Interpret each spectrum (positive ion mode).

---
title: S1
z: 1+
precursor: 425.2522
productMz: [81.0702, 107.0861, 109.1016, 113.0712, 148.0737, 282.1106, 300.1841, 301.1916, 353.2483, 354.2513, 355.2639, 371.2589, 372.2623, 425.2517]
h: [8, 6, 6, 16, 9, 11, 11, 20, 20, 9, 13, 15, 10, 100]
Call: Fragments with one fitting formula: 113.0712 C5H9N2O+, 109.1016 C8H13+, 107.0861 C8H11+, 81.0702 C6H9+. Observed at 3.7 min.

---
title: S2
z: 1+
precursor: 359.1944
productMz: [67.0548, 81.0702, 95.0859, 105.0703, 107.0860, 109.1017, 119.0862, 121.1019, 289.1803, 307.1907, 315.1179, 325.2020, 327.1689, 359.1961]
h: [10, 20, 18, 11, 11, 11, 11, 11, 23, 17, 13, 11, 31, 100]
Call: Mass differences fit CH4O to 327.1689. Fragments with one fitting formula: 121.1019 C9H13+, 119.0862 C9H11+, 109.1017 C8H13+, 107.0860 C8H11+, 105.0703 C8H9+, 95.0859 C7H11+, 81.0702 C6H9+, 67.0548 C5H7+. Observed at 3.7 min.

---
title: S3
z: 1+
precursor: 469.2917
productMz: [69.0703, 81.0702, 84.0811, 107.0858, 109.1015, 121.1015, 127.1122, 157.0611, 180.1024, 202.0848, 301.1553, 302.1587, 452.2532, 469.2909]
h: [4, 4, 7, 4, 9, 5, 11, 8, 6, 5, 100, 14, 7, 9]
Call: Fragments with one fitting formula: 157.0611 C6H9N2O3+, 127.1122 C8H15O+, 109.1015 C8H13+, 84.0811 C5H10N+. Observed at 3.7 min.

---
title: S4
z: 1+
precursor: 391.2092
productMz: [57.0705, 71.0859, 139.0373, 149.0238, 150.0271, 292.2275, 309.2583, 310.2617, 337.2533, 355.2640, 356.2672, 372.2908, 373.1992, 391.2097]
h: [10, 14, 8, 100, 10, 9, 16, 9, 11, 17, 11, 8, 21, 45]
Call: Ion formula probably C20H32NaO6+. Observed at 3.7 min.
Annotated peaks: m/z 57.0705 C4H9+; m/z 71.0859 C5H11+; m/z 139.0373 C5H8NaO3+; m/z 149.0238 C8H5O3+; m/z 373.1992 C20H30NaO5+ (loss of H2O); m/z 391.2097 precursor

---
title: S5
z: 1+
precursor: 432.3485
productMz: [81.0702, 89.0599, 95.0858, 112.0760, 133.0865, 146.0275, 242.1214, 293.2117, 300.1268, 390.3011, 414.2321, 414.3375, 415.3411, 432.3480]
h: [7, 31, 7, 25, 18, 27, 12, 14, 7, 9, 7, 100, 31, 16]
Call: Ion formula probably C27H46NO3+. Class: Steroids and steroid derivatives. Observed at 3.7 min.
Annotated peaks: m/z 81.0702 C6H9+; m/z 95.0858 C7H11+; m/z 112.0760 C6H10NO+; m/z 293.2117 C18H29O3+ (loss of C9H17N); m/z 390.3011 C24H40NO3+ (loss of C3H6); m/z 414.3375 C27H44NO2+ (loss of H2O); m/z 432.3480 precursor

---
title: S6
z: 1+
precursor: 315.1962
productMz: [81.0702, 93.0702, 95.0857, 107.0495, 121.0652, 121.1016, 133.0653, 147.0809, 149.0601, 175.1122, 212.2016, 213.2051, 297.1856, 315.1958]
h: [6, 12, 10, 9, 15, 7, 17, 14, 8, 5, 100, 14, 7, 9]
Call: Ion formula C20H27O3+; adduct and structure open. This ion alone may not settle the call. Much of the strong signal is not assigned to this ion. Observed at 3.7 min.

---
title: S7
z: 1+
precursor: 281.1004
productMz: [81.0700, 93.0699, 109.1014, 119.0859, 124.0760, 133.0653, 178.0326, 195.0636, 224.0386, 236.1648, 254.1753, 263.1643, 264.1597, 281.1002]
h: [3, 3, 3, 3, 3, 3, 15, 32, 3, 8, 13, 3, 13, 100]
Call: Ion formula probably C12H18NaO6+. Observed at 3.7 min.

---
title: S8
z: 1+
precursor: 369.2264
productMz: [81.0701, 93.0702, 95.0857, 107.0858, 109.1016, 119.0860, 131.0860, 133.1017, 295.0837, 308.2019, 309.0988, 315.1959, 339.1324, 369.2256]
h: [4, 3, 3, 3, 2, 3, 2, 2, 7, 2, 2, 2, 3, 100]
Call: Ion formula C18H34NaO6+; adduct and structure open. This ion alone may not settle the call. Observed at 3.7 min.
Annotated peaks: m/z 81.0701 C6H9+; m/z 93.0702 C7H9+; m/z 95.0857 C7H11+; m/z 107.0858 C8H11+; m/z 109.1016 C8H13+; m/z 119.0860 C9H11+; m/z 131.0860 C10H11+; m/z 133.1017 C10H13+; m/z 369.2256 precursor

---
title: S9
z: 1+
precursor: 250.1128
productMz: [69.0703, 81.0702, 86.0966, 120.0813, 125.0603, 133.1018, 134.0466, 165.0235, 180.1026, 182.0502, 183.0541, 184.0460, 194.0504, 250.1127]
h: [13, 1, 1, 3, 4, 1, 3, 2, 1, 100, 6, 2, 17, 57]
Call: Tentatively N-(3-methylbut-2-enyl)-2-methylsulfanyl-7H-purin-6-amine, CSc1nc(NCC=C(C)C)c2[nH]cnc2n1 (C11H15N5S, [M+H]+). Observed at 3.7 min.
Candidates for C11H15N5S [M+H]+, with the chance of each: 0.62 N-(3-methylbut-2-enyl)-2-methylsulfanyl-7H-purin-6-amine, CSc1nc(NCC=C(C)C)c2[nH]cnc2n1; 0.38 none of these
Annotated peaks: m/z 69.0703 C5H9+ (loss of C6H7N5S); m/z 182.0502 C6H8N5S+ (loss of C5H8); m/z 194.0504 C7H8N5S+ (loss of C4H8); m/z 250.1127 precursor

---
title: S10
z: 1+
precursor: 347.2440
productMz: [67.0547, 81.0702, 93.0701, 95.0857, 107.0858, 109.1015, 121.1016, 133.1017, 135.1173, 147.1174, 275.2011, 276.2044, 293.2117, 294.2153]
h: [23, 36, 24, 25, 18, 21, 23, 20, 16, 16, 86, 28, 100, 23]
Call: C18H35O6+; most likely C18H34O6 as [M+H]+. No structure assigned. Class: Fatty Acyls. Observed at 3.8 min.
Candidates for C18H34O6 [M+H]+, with the chance of each: 0.30 Phloionic acid, O=C(O)CCCCCCCC(O)C(O)CCCCCCCC(=O)O; 0.70 none of these
Annotated peaks: m/z 67.0547 C5H7+; m/z 81.0702 C6H9+; m/z 93.0701 C7H9+; m/z 95.0857 C7H11+; m/z 107.0858 C8H11+; m/z 109.1015 C8H13+; m/z 121.1016 C9H13+; m/z 133.1017 C10H13+; m/z 135.1173 C10H15+; m/z 147.1174 C11H15+; m/z 275.2011 C18H27O2+ (loss of H8O4); m/z 293.2117 C18H29O3+ (loss of 3 H2O)

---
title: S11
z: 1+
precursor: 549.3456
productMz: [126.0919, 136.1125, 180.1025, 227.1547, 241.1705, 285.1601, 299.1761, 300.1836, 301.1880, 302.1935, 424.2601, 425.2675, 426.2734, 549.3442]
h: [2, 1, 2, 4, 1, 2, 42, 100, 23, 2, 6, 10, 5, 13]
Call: Ion formula probably C32H45N4O4+. Class: Tetrapyrroles and derivatives. This scan alone may not settle the call. Observed at 3.8 min.
Annotated peaks: m/z 299.1761 C18H23N2O2+; m/z 300.1836 C18H24N2O2+•; m/z 424.2601 C25H34N3O3+ (loss of C7H11NO); m/z 549.3442 precursor

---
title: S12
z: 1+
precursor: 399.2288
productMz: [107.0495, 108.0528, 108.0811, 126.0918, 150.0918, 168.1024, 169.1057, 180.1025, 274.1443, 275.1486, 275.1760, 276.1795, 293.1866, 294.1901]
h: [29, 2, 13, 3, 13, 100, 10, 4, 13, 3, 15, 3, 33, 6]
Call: C23H31N2O4+; most likely C23H30N2O4 as [M+H]+. No structure assigned. Observed at 3.8 min.
Annotated peaks: m/z 107.0495 C7H7O+; m/z 108.0811 C7H10N+; m/z 150.0918 C9H12NO+; m/z 168.1024 C9H14NO2+; m/z 274.1443 C16H20NO3+ (loss of C7H11NO); m/z 275.1760 C16H23N2O2+ (loss of C7H8O2); m/z 293.1866 C16H25N2O3+ (loss of C7H6O)

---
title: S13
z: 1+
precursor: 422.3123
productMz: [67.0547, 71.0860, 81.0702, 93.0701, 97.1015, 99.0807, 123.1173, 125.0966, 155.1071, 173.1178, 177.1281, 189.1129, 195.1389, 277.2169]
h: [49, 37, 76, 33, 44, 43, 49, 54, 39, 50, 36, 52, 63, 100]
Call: Probably MG 18:1;O3, C21H40O7, as [M+NH4]+. Observed at 3.8 min.
Annotated peaks: m/z 67.0547 C5H7+; m/z 71.0860 C5H11+; m/z 81.0702 C6H9+; m/z 93.0701 C7H9+; m/z 97.1015 C7H13+; m/z 99.0807 C6H11O+; m/z 123.1173 C9H15+; m/z 125.0966 C8H13O+; m/z 155.1071 C9H15O2+; m/z 173.1178 C9H17O3+; m/z 177.1281 C12H17O+; m/z 189.1129 C9H17O4+; m/z 195.1389 C12H19O2+; m/z 277.2169 C18H29O2+ (loss of C3H15NO5)

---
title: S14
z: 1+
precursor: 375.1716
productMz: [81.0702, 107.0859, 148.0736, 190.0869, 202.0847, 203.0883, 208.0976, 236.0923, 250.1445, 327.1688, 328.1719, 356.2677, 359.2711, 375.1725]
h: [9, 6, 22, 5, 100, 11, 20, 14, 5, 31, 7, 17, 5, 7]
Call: Mass differences fit CH4S to 327.1688. Fragments with one fitting formula: 107.0859 C8H11+, 81.0702 C6H9+. Observed at 3.8 min.

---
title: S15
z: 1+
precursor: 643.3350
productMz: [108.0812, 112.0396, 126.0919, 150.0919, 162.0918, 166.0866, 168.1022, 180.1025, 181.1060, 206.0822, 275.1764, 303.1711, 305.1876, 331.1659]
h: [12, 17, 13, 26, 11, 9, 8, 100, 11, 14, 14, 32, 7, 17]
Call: Fragments with one fitting formula: 150.0919 C9H12NO+, 126.0919 C7H12NO+, 112.0396 C5H6NO2+, 108.0812 C7H10N+. Tentative formulas, best first: C33H47N4O9+ 0.11. Observed at 3.8 min.

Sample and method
Organism: Homo sapiens
MS platform: Q Exactive
Treatment: vegan diet
Method: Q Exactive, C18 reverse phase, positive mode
Extract: methanol-water (1:1)
Material form: lyophilized
Material: feces
Data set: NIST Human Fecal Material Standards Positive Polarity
